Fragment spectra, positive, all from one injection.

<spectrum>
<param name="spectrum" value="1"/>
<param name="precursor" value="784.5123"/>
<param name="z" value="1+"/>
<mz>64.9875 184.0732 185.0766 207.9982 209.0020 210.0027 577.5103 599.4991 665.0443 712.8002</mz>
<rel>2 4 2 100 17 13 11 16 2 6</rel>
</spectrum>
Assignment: Best ion formula, uncertain: C42H75NO10P+. Class: Glycerophospholipids. Estimated probability 0.87. Elutes at 700 s.

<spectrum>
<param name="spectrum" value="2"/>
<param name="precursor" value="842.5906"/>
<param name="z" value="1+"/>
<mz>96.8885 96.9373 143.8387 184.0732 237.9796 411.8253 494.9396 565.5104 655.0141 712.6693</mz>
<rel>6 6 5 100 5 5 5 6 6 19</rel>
<annotation>"" "" "" "C5H15NO4P+" "" "" "" "" "" ""</annotation>
</spectrum>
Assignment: Best ion formula, uncertain: C46H85NO10P+. Estimated probability 0.74. Elutes at 715 s.

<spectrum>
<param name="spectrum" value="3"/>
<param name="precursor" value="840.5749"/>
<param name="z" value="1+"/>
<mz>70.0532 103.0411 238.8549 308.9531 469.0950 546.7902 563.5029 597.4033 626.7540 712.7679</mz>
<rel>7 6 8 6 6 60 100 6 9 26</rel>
<annotation>"" "" "" "" "" "" "C36H67O4+" "" "" ""</annotation>
</spectrum>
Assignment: Best ion formula, uncertain: C46H83NO10P+. Elutes at 716 s.

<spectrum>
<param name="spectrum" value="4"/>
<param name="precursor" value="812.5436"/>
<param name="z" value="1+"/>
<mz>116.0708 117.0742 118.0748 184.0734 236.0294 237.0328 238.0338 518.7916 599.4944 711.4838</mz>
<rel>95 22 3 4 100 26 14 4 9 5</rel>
<annotation>"C5H10NO2+" "" "" "C5H15NO4P+" "" "" "" "" "" ""</annotation>
</spectrum>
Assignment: Tentatively the lipid PS 38:4 (C44H78NO10P, [M+H]+). This scan alone may not settle the call. Estimated probability 0.69. Elutes at 725 s.

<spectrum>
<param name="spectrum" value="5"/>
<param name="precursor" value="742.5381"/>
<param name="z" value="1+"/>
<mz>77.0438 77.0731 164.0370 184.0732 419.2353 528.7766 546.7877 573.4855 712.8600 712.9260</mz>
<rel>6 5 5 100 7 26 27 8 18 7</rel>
<annotation>"" "" "" "C5H15NO4P+" "" "" "" "" "" ""</annotation>
</spectrum>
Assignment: Best ion formula, uncertain: C41H77NO8P+. This scan alone may not settle the call. Estimated probability 0.87. Elutes at 714 s.

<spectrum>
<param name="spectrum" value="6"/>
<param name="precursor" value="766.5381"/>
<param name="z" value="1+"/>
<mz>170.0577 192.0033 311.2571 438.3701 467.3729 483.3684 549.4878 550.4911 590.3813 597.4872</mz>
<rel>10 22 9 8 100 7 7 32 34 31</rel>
<annotation>"C4H13NO4P+" "" "" "C23H53NO4P+" "C28H51O5+" "" "C35H65O4+" "" "C30H57NO8P+" ""</annotation>
</spectrum>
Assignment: C43H77NO8P+; most likely C43H76NO8P as [M+H]+. No structure assigned. Estimated probability 0.96. Elutes at 718 s.
Candidates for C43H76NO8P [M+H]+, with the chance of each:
  CCC=CCC=CCC=CCC=CCC=CCCCC(=O)OC(COC(=O)CCCCCCCCCCCCCCC)COP(=O)(O)OCCN(C)C 0.04
  CCCCCC=CCC=CCC=CCC=CCCCC(=O)OCC(COP(=O)(O)OCCN(C)C)OC(=O)CCCCCCCC=CCCCCCC 0.03
  CCC=CCC=CCC=CCC=CCCCCC(=O)OC(COC(=O)CCCCCCCC=CCCCCCCCC)COP(=O)(O)OCCN(C)C 0.03
  none of these 0.90

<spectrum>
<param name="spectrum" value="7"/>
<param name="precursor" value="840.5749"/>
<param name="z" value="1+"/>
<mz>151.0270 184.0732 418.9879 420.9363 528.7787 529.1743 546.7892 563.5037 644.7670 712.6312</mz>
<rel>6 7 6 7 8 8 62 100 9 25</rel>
<annotation>"" "C5H15NO4P+" "" "" "" "" "" "C36H67O4+" "" ""</annotation>
</spectrum>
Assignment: Best ion formula, uncertain: C46H83NO10P+. Elutes at 715 s.

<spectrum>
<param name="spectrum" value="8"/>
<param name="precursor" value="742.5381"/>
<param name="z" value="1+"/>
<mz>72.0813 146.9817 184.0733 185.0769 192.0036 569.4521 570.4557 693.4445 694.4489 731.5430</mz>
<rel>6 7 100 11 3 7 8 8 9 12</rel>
<annotation>"C4H10N+" "" "C5H15NO4P+" "" "" "" "" "" "" ""</annotation>
</spectrum>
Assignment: Best ion formula, uncertain: C41H77NO8P+. Elutes at 701 s.

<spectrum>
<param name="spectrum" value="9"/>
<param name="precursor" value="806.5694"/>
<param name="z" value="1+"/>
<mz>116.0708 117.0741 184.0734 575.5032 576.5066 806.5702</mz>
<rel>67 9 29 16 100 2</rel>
<annotation>"C5H10NO2+" "" "C5H15NO4P+" "C37H67O4+" "" "C46H81NO8P+ precursor"</annotation>
</spectrum>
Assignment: Best ion formula, uncertain: C46H81NO8P+. Class: Glycerophospholipids. Estimated probability 0.76. Elutes at 727 s.

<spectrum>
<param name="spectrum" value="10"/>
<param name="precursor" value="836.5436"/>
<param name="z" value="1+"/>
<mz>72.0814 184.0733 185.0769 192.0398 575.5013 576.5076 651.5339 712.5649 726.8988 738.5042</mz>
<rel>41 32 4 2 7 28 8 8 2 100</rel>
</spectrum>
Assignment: Best ion formula, uncertain: C46H79NO10P+. Elutes at 704 s.

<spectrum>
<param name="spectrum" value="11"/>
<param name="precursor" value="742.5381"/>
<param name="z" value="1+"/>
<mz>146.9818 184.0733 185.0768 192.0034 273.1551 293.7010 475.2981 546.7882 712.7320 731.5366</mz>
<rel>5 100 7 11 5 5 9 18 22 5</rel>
<annotation>"" "C5H15NO4P+" "" "" "" "" "" "" "" ""</annotation>
</spectrum>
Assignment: C41H77NO8P+; most likely C41H76NO8P as [M+H]+. No structure assigned. Class: Glycerophospholipids. Estimated probability 0.89. Elutes at 712 s.

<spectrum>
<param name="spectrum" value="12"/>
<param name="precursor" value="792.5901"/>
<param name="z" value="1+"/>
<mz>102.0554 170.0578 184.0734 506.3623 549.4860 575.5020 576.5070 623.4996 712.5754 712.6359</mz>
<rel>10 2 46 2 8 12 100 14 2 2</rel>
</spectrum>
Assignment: Best ion formula, uncertain: C46H83NO7P+. Elutes at 705 s.

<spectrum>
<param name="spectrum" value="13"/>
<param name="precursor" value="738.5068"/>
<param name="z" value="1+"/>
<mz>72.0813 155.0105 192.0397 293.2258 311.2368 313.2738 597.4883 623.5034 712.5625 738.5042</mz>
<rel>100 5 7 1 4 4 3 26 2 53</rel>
<annotation>"C4H10N+" "C3H8O5P+" "" "" "" "C19H37O3+" "" "C37H70NO4P+•" "" "C41H73NO8P+ precursor"</annotation>
</spectrum>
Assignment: Tentatively the lipid PE 36:5 (C41H72NO8P, [M+H]+). Estimated probability 0.70. Elutes at 720 s.

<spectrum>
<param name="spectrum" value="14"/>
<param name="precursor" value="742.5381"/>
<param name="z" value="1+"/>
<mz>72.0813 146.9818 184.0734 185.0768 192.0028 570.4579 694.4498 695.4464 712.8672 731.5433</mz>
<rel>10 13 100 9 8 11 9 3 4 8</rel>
<annotation>"C4H10N+" "" "C5H15NO4P+" "" "" "" "" "" "" ""</annotation>
</spectrum>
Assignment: Best ion formula, uncertain: C41H77NO8P+. Elutes at 702 s.

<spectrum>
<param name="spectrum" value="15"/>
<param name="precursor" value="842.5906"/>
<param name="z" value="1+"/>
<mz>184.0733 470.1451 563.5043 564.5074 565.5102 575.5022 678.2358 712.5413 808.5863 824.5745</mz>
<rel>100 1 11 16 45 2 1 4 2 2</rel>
<annotation>"C5H15NO4P+" "" "C36H67O4+" "" "" "" "" "" "" ""</annotation>
</spectrum>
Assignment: Best ion formula, uncertain: C46H85NO10P+. This scan alone may not settle the call. Estimated probability 0.72. Elutes at 703 s.

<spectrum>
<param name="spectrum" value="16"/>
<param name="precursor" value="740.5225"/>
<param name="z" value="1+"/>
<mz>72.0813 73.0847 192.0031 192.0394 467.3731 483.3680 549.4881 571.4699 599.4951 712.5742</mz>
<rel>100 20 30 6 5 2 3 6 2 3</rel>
<annotation>"C4H10N+" "" "" "" "C28H51O5+" "" "" "" "" ""</annotation>
</spectrum>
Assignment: Best ion formula, uncertain: C41H75NO8P+. Estimated probability 0.58. Elutes at 707 s.

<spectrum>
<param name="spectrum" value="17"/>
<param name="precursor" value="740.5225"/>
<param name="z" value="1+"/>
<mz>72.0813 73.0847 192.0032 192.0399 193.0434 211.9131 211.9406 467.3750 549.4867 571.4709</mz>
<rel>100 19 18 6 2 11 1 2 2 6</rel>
<annotation>"C4H10N+" "" "" "" "" "" "" "" "" "C37H63O4+"</annotation>
</spectrum>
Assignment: Best ion formula, uncertain: C41H75NO8P+. Estimated probability 0.58. Elutes at 703 s.

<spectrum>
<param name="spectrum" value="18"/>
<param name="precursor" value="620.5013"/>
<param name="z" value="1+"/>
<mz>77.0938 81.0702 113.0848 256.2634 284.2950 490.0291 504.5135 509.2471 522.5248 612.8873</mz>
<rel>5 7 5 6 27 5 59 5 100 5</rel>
<annotation>"" "C6H9+" "" "C16H34NO+" "C18H38NO+" "" "" "" "C34H68NO2+ (H3PO4 lost)" ""</annotation>
</spectrum>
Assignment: Tentatively the lipid CerP 34:0;O2 (C34H70NO6P, [M+H]+). This scan alone may not settle the call. Estimated probability 0.54. Elutes at 701 s.

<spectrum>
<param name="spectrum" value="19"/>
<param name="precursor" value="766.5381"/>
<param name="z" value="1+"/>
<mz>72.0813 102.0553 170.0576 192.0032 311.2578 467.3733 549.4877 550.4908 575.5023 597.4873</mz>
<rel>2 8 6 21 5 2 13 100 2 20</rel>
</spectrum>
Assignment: Best ion formula, uncertain: C43H77NO8P+. Elutes at 710 s.

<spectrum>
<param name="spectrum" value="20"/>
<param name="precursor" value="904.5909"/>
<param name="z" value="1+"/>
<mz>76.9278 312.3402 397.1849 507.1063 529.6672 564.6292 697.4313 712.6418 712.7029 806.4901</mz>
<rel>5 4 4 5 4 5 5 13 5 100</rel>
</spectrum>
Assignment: Best ion formula, uncertain: C47H87NO13P+. This scan alone may not settle the call. Elutes at 725 s.

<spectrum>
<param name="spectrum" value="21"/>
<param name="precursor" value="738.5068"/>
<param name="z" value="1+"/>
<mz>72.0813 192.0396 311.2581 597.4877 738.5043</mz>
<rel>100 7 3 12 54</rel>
<annotation>"C4H10N+" "" "" "C39H65O4+" "C41H73NO8P+ precursor"</annotation>
</spectrum>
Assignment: Probably PE 36:5, C41H72NO8P, as [M+H]+. Estimated probability 0.71. Elutes at 712 s.

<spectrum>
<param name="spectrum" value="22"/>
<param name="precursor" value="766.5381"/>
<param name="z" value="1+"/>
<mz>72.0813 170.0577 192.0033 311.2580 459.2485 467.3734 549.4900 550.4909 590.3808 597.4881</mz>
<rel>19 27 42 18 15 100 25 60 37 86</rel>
<annotation>"C4H10N+" "C4H13NO4P+" "" "C19H35O3+" "" "C28H51O5+" "" "" "C30H57NO8P+" "C39H65O4+"</annotation>
</spectrum>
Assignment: C43H77NO8P+; most likely C43H76NO8P as [M+H]+. No structure assigned. Class: Glycerophospholipids. Estimated probability 0.95. Elutes at 723 s.
Candidates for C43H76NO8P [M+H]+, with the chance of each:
  CCC=CCC=CCC=CCC=CCC=CCCCC(=O)OC(COC(=O)CCCCCCCCCCCCCCC)COP(=O)(O)OCCN(C)C 0.04
  CCCCCC=CCC=CCC=CCC=CCCCC(=O)OCC(COP(=O)(O)OCCN(C)C)OC(=O)CCCCCCCC=CCCCCCC 0.03
  CCC=CCC=CCC=CCC=CCCCCC(=O)OC(COC(=O)CCCCCCCC=CCCCCCCCC)COP(=O)(O)OCCN(C)C 0.03
  none of these 0.90

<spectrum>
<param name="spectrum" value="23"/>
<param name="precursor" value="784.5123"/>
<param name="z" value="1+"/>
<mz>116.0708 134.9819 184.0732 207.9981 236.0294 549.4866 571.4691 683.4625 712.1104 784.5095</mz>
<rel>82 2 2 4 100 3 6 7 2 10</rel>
<annotation>"C5H10NO2+" "" "" "" "" "" "" "" "" "C42H75NO10P+ precursor"</annotation>
</spectrum>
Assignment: Probably PS 36:4, C42H74NO10P, as [M+H]+. This scan alone may not settle the call. Estimated probability 0.86. Elutes at 723 s.

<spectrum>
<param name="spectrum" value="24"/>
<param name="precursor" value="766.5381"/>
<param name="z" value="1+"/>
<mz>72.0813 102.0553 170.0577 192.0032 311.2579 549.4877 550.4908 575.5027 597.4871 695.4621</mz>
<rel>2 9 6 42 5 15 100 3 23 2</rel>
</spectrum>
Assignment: Best ion formula, uncertain: C43H77NO8P+. Elutes at 703 s.

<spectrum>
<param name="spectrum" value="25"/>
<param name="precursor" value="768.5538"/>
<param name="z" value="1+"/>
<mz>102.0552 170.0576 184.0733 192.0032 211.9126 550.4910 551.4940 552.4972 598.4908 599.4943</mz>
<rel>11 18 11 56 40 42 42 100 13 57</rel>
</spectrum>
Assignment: Best ion formula, uncertain: C43H79NO8P+. Elutes at 706 s.

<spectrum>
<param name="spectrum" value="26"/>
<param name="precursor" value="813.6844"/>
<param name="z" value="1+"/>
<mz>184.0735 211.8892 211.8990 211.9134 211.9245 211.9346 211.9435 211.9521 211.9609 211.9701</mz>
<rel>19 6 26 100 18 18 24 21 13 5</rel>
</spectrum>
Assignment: Best ion formula, uncertain: C47H94N2O6P+. Some main peaks are unassigned, so the spectrum may be mixed. Elutes at 720 s.

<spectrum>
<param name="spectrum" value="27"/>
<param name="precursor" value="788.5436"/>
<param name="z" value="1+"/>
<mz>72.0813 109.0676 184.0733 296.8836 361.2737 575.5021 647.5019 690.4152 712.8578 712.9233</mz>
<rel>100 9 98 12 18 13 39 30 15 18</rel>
<annotation>"C4H10N+" "" "C5H15NO4P+" "" "C23H37O3+" "" "C36H72O7P+" "" "" ""</annotation>
</spectrum>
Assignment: Tentatively the lipid PS 36:2 (C42H78NO10P, [M+H]+). Estimated probability 0.68. Elutes at 703 s.

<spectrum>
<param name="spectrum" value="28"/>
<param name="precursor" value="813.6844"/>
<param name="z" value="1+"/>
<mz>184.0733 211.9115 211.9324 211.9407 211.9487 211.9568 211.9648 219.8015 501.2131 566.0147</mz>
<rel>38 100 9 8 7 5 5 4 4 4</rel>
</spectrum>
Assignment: Best ion formula, uncertain: C47H94N2O6P+. Some main peaks are unassigned, so the spectrum may be mixed. Elutes at 704 s.

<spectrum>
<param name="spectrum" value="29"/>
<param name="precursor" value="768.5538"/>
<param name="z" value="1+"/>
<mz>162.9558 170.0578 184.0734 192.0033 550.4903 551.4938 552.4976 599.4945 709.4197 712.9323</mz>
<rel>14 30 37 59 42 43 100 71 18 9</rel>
<annotation>"" "C4H13NO4P+" "C5H15NO4P+" "" "" "" "C34H66NO4+" "" "" ""</annotation>
</spectrum>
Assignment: Best ion formula, uncertain: C43H79NO8P+. Elutes at 710 s.

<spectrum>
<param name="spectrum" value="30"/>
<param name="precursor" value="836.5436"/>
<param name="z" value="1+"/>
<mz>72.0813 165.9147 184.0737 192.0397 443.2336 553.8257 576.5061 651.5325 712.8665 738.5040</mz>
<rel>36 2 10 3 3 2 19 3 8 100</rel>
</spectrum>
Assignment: Best ion formula, uncertain: C46H79NO10P+. Elutes at 700 s.

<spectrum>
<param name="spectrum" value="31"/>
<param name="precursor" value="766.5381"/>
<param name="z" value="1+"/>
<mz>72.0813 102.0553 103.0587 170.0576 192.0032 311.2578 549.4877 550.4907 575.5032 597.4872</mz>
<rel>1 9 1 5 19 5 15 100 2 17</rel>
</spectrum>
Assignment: Best ion formula, uncertain: C43H77NO8P+. Elutes at 707 s.

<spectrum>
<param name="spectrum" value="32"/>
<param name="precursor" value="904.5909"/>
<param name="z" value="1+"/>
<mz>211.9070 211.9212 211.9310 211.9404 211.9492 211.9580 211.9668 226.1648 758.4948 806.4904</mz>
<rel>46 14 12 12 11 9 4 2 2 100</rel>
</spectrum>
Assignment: Best ion formula, uncertain: C47H87NO13P+. This scan alone may not settle the call. Elutes at 721 s.

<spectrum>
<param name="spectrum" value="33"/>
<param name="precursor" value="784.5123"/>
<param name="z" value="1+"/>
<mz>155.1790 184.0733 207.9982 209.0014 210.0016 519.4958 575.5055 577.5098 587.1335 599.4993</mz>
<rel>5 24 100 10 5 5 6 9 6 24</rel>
<annotation>"C11H23+" "C5H15NO4P+" "" "" "" "" "C37H67O4+" "" "" ""</annotation>
</spectrum>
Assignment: Probably PS 36:4, C42H74NO10P, as [M+H]+. Estimated probability 0.86. Elutes at 707 s.

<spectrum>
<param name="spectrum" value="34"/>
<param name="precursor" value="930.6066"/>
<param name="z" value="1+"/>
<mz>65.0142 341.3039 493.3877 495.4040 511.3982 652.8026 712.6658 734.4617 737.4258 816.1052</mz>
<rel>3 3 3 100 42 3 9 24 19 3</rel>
<annotation>"" "" "" "C30H55O5+" "" "" "" "C37H69NO11P+" "C36H66O13P+" ""</annotation>
</spectrum>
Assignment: Best ion formula, uncertain: C49H89NO13P+. Estimated probability 0.62. Elutes at 703 s.

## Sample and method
Organism or sample type: Saccharomyces cerevisiae
Acquired on: Q Exactive
Material: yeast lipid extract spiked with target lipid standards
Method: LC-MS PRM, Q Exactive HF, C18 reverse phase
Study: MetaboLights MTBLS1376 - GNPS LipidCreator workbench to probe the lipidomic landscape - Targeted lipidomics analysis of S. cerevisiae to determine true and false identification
Keywords: GNPS Metabolomics MetaboLights
